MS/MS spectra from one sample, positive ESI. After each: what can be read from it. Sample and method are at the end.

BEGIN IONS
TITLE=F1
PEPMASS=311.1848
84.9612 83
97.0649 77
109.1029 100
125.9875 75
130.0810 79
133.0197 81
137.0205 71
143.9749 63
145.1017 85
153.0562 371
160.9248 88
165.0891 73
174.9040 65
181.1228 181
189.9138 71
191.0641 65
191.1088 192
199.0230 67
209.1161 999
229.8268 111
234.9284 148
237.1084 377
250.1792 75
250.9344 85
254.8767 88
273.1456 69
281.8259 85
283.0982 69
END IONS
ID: Ion formula C17H27O5+; adduct and structure open. A better scan would help confirm this. Much of the strong signal is not assigned to this ion. RT 309 s.

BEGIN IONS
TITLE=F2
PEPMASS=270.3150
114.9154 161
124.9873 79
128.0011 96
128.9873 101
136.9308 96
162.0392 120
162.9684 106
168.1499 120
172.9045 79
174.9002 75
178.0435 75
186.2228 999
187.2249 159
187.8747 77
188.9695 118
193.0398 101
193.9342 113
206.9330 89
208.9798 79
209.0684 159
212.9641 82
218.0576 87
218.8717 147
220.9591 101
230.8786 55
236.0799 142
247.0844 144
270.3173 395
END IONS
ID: Tentative composition C18H40N+. Much of the strong signal is not assigned to this ion. RT 311 s.

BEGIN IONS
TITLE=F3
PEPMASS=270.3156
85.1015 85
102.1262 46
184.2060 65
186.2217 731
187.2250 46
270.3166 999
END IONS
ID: Ion formula C18H40N+; adduct and structure open. Likely class: Organonitrogen compounds. A better scan would help confirm this. (p = 0.90). RT 313 s.
Fragment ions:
  270.3166 C18H40N+ precursor
  186.2217 C12H28N+ (loss of C6H12)
  184.2060 C12H26N+ (loss of C6H14)
  85.1015 C6H13+

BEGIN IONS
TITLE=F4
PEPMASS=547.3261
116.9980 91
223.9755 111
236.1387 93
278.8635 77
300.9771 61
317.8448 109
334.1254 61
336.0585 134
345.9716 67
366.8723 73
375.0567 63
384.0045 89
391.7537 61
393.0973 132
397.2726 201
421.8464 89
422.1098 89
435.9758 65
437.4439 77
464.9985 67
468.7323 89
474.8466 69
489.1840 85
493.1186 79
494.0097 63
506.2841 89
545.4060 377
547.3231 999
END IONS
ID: Ion formula C29H48NaO8+; adduct and structure open. This ion alone may not settle the call. RT 317 s.

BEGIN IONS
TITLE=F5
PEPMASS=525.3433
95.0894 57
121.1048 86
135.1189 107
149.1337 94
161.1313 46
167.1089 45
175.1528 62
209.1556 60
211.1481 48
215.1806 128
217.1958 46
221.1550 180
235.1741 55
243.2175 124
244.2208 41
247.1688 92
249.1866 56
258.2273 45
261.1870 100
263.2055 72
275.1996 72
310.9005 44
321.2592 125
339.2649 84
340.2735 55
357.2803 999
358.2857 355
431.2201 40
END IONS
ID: Ion C29H49O8+, likely [M+H]+ of C29H48O8; structure open. Likely class: Steroids and steroid derivatives. (p = 0.78). RT 318 s.
Fragment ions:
  357.2803 C24H37O2+
  275.1996 C18H27O2+
  247.1688 C16H23O2+
  217.1958 C16H25+
  215.1806 C16H23+
  211.1481 C16H19+
Structure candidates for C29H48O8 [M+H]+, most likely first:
  11% CC(CCC(=O)O)C1CCC2C3CCC4CC(OC5OCC(O)C(O)C5O)CCC4(C)C3CC(O)C12C (in silico)
  89% none of these

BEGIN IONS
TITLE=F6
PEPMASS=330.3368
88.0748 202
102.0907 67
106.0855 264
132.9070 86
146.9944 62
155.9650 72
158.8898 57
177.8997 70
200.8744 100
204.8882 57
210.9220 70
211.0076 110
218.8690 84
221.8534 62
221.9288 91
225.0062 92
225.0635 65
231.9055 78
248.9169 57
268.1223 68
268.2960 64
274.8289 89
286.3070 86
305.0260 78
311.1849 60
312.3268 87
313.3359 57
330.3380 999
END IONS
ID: Ion formula C20H44NO2+; adduct and structure open. RT 347 s.

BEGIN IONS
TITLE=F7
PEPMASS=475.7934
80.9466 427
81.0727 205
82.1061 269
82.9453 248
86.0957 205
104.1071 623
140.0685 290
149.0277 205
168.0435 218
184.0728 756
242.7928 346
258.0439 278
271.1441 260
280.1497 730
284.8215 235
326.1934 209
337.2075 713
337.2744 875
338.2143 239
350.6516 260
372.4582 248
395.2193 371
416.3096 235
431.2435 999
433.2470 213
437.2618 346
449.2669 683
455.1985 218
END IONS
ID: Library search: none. No confident formula. Small ions: 104.1071 C5H14NO+, 86.0957 C5H12N+. Possible markers: 104.1071 (choline). RT 363 s.

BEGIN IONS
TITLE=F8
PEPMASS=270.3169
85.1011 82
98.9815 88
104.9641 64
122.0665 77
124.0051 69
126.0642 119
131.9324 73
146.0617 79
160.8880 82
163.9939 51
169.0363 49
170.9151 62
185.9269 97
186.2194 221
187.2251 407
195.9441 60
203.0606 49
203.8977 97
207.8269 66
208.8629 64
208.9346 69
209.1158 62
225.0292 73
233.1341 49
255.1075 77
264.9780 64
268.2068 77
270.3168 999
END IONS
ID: Ion formula C18H40N+; adduct and structure open. A better scan would help confirm this. RT 371 s.

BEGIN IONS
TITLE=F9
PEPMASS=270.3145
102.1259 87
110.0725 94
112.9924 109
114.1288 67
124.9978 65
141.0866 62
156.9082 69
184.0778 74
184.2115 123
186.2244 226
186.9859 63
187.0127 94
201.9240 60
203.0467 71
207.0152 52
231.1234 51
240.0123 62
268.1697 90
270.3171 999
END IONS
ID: Ion formula C18H40N+; adduct and structure open. A better scan would help confirm this. RT 372 s.

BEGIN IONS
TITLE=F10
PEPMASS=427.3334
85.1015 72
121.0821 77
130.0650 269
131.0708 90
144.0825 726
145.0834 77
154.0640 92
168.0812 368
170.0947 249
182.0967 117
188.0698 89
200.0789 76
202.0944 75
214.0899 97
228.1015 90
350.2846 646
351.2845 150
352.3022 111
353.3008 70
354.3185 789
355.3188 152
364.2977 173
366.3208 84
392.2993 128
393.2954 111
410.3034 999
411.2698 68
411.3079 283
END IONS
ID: Tentative composition C27H43N2O2+. A better scan would help confirm this. RT 386 s.

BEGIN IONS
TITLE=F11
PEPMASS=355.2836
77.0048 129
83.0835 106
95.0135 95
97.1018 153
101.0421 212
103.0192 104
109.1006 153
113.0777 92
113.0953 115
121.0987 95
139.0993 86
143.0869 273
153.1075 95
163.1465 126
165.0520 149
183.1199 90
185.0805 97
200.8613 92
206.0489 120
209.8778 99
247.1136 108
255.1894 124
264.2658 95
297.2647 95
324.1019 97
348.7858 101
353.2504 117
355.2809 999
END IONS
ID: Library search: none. No confident formula. Small ions: 109.1006 C8H13+, 97.1018 C7H13+, 95.0135 C5H3O2+. RT 404 s.

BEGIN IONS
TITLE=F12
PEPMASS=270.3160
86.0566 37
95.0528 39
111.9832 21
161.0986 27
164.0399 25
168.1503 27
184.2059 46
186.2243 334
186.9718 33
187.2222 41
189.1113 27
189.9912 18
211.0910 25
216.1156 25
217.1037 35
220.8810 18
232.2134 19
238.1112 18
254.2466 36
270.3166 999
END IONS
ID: Tentative composition C18H40N+. RT 412 s.

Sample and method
Source: Bifidobacterium breve
Instrument: maXis
Sample metadata: time: 72 h anaerobic incubation; material: bacterial culture; method: polar C18 reverse phase, positive ESI, maXis Q-ToF; extract: methanol; strain: Bifidobacterium breve EX336960VC18; medium: fecal culture medium with bile salts
Study: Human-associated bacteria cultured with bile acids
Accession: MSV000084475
